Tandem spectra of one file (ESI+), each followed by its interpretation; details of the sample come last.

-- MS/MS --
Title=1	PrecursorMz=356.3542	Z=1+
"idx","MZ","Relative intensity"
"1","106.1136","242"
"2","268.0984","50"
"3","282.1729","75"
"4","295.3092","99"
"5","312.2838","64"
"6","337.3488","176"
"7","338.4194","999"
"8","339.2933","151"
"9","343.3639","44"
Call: Ion formula C22H46NO2+; adduct and structure open. Some main peaks are unassigned, so the spectrum may be mixed. RT 23.7 min.

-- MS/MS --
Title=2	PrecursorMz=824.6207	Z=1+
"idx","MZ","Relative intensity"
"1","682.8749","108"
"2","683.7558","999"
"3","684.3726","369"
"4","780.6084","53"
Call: Ion formula probably C47H87NO8P+. Some main peaks are unassigned, so the spectrum may be mixed. RT 23.7 min.

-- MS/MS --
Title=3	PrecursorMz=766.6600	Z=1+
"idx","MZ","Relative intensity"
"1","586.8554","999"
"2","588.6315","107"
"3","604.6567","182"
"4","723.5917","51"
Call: Ion formula C46H88NO7+; adduct and structure open. This scan alone may not settle the call. Some main peaks are unassigned, so the spectrum may be mixed. RT 23.7 min.

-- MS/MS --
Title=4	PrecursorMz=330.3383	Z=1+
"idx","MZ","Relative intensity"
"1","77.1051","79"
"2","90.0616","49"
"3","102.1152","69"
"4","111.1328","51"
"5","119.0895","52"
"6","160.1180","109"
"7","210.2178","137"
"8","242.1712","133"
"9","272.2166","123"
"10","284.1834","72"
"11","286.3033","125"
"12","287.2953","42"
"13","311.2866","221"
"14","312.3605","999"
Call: Ion formula probably C20H44NO2+. Some main peaks are unassigned, so the spectrum may be mixed. RT 23.9 min.

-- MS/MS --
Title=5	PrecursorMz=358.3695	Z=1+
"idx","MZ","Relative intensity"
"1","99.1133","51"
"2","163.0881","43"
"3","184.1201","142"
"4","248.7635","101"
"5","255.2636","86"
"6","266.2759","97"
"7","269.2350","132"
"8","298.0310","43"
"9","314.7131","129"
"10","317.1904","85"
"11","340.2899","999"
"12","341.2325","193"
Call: Ion formula probably C22H48NO2+. This scan alone may not settle the call. RT 24.0 min.

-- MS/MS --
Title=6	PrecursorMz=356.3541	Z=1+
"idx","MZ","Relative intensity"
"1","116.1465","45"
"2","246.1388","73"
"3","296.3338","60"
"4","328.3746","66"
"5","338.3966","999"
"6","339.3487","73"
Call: Ion formula C22H46NO2+; adduct and structure open. Some main peaks are unassigned, so the spectrum may be mixed. RT 24.0 min.

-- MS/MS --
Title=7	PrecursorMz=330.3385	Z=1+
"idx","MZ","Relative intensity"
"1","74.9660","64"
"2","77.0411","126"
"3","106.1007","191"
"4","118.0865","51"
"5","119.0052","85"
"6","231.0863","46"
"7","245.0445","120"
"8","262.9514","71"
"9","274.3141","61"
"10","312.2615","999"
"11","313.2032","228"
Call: Ion formula probably C20H44NO2+. Some main peaks are unassigned, so the spectrum may be mixed. RT 24.1 min.

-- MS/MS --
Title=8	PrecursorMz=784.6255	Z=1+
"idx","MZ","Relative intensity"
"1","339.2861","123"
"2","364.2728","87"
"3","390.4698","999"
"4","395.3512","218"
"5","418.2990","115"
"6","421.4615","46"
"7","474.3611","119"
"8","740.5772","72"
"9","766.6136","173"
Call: Ion formula probably C45H87NO7P+. Some main peaks are unassigned, so the spectrum may be mixed. RT 24.1 min.

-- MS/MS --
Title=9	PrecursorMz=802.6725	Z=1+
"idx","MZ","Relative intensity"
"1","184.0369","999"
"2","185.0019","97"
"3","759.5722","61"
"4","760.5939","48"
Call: Ion formula C46H93NO7P+; adduct and structure open. This scan alone may not settle the call. RT 24.1 min.

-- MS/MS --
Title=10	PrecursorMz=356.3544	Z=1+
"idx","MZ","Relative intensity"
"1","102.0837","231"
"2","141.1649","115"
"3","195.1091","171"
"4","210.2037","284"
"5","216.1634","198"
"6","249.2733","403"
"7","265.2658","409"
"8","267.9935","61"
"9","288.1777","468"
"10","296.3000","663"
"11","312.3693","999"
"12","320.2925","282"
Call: Ion formula C22H46NO2+; adduct and structure open. RT 24.1 min.

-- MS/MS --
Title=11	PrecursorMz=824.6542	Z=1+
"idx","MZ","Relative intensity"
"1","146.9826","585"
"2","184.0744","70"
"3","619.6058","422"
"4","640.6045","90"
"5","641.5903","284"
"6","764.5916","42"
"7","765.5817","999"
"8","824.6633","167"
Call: Ion formula probably C46H92NNaO7P+. Class: Glycerophospholipids. (p = 0.64). RT 24.2 min.
Assigned peaks: 146.9826: C2H5NaO4P+; 619.6058: C41H79O3+; 765.5817: C43H83NaO7P+; 824.6633: C46H92NNaO7P+ precursor

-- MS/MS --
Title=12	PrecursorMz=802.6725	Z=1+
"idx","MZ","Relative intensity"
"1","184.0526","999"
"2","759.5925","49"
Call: Ion formula probably C46H93NO7P+. This scan alone may not settle the call. (p = 0.85). RT 24.2 min.

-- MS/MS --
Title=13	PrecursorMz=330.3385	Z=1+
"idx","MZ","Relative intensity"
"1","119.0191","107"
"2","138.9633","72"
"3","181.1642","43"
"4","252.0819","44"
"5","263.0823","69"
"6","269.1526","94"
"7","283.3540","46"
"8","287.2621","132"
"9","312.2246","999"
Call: Ion formula probably C20H44NO2+. Some main peaks are unassigned, so the spectrum may be mixed. RT 24.2 min.

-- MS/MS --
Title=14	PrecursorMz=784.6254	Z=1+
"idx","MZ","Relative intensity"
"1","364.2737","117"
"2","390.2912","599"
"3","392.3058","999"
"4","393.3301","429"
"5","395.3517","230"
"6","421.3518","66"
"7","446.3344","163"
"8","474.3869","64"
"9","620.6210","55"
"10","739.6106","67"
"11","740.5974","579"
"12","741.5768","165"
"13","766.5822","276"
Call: Probably PE O-40:3, C45H86NO7P, as [M+H]+. (p = 0.77). RT 24.2 min.
Assigned peaks: 740.5974: C43H83NO6P+

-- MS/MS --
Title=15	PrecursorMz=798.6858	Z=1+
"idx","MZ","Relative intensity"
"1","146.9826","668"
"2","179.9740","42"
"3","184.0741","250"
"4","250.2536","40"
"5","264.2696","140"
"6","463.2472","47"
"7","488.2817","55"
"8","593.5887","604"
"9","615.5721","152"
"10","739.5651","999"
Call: Ion formula probably C47H92NO8+. This scan alone may not settle the call. RT 24.3 min.

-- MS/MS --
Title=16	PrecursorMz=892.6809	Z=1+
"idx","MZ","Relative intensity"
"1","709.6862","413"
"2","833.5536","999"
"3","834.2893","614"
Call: Ion formula C50H96NNaO8P+; adduct and structure open. This scan alone may not settle the call. Some main peaks are unassigned, so the spectrum may be mixed. RT 24.4 min.

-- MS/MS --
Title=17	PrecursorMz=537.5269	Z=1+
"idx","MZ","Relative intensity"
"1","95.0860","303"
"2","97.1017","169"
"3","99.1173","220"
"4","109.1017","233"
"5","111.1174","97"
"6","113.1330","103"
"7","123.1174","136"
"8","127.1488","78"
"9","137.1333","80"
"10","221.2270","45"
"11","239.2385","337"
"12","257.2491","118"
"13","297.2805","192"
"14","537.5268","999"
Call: Formula candidates: C35H69O3+ (94% of fragment height). If right, neutral C35H68O3, [M+H]+. Under C35H69O3+: peaks explained: 297.2805 C19H37O2+, 257.2491 C16H33O2+, 239.2385 C16H31O+, 221.2270 C16H29+, 137.1333 C10H17+, 127.1488 C9H19+, 123.1174 C9H15+, 113.1330 C8H17+, 111.1174 C8H15+, 109.1017 C8H13+, 99.1173 C7H15+, 97.1017 C7H13+, 95.0860 C7H11+. RT 24.4 min.

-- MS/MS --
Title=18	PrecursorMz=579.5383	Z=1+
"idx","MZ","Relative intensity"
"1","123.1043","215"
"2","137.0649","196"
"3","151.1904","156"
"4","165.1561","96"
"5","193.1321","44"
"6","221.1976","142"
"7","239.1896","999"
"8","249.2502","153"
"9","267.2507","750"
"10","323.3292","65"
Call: Ion formula C37H71O4+; adduct and structure open. This scan alone may not settle the call. Some main peaks are unassigned, so the spectrum may be mixed. RT 24.4 min.

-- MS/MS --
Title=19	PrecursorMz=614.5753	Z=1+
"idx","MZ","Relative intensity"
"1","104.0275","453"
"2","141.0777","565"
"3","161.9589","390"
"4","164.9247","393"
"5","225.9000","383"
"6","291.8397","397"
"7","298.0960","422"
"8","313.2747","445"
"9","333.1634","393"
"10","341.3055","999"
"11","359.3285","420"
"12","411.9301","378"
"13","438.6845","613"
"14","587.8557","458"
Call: Ion formula probably C37H76NO5+. RT 24.4 min.

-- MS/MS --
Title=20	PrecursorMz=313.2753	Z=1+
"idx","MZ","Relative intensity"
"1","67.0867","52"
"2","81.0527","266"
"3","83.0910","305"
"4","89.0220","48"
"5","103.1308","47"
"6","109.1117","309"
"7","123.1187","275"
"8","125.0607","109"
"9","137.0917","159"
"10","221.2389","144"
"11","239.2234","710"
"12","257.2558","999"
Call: Ion formula C19H37O3+; adduct and structure open. This scan alone may not settle the call. Some main peaks are unassigned, so the spectrum may be mixed. RT 24.4 min.

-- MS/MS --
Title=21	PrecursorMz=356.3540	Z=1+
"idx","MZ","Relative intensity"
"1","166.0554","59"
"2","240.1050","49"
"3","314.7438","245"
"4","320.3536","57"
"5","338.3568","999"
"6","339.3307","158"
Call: Ion formula C22H46NO2+; adduct and structure open. Some main peaks are unassigned, so the spectrum may be mixed. RT 24.5 min.

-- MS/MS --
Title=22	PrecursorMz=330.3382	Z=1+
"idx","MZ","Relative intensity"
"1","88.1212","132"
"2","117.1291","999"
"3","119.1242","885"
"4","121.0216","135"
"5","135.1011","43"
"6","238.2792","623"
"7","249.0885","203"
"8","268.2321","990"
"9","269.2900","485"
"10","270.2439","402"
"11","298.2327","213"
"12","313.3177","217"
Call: Ion formula probably C20H44NO2+. Some main peaks are unassigned, so the spectrum may be mixed. RT 24.5 min.

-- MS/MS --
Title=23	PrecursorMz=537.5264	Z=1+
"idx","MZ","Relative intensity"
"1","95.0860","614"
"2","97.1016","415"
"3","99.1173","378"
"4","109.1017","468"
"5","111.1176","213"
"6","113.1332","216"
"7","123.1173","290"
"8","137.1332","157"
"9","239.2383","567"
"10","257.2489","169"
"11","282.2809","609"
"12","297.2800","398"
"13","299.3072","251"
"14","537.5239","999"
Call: Small ions: 137.1332 C10H17+, 123.1173 C9H15+, 113.1332 C8H17+, 111.1176 C8H15+, 109.1017 C8H13+, 99.1173 C7H15+, 97.1016 C7H13+, 95.0860 C7H11+. RT 24.5 min.

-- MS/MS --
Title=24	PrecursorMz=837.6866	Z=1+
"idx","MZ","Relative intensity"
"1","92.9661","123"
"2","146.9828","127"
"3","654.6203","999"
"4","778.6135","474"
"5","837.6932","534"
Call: Probably SM 42:1;O2, C47H95N2O6P, as [M+Na]+. (p = 0.82). RT 24.6 min.
Assigned peaks: 146.9828: C2H5NaO4P+; 778.6135: C44H86NNaO6P+; 837.6932: C47H95N2NaO6P+ precursor

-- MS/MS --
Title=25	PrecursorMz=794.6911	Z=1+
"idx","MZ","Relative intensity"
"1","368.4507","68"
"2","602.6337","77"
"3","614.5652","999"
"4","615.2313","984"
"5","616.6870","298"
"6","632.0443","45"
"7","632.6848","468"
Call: C48H92NO7+; most likely C48H93NO8 as [M+H-H2O]+. No structure assigned. Class: Sphingolipids. This scan alone may not settle the call. (p = 0.92). RT 24.6 min.
Assigned peaks: 614.5652: C41H74O3+•

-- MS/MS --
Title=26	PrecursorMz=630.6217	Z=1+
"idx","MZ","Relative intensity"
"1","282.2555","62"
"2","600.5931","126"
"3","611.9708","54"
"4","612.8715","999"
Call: Ion formula C42H80NO2+; adduct and structure open. This scan alone may not settle the call. Some main peaks are unassigned, so the spectrum may be mixed. RT 24.6 min.

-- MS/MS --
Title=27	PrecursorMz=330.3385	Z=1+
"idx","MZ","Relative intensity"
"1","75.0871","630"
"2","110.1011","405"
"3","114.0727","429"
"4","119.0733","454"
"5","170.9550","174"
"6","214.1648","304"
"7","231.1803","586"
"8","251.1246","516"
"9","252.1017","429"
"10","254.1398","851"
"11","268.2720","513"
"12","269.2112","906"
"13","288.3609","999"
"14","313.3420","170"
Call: Ion formula probably C20H44NO2+. Some main peaks are unassigned, so the spectrum may be mixed. RT 24.7 min.

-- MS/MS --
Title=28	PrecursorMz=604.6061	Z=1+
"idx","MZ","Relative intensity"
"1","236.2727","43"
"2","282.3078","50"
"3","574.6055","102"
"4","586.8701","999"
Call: Ion formula C40H78NO2+; adduct and structure open. This scan alone may not settle the call. Some main peaks are unassigned, so the spectrum may be mixed. RT 24.7 min.

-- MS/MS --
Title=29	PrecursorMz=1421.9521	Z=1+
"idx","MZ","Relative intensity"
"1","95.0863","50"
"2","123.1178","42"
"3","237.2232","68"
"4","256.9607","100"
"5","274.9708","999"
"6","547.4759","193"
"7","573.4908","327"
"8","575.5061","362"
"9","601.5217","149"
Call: Ion formula probably C77H140NaO17P2+. Another ion of the same compound would help confirm this. Some main peaks are unassigned, so the spectrum may be mixed. RT 24.8 min.

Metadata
Organism: Homo sapiens
Instrument: LTQ Orbitrap Velos
Material: cells
Time: 48 h
Strain: HEK293T
Treatment: viral protein NSP10 plasmid
Dataset: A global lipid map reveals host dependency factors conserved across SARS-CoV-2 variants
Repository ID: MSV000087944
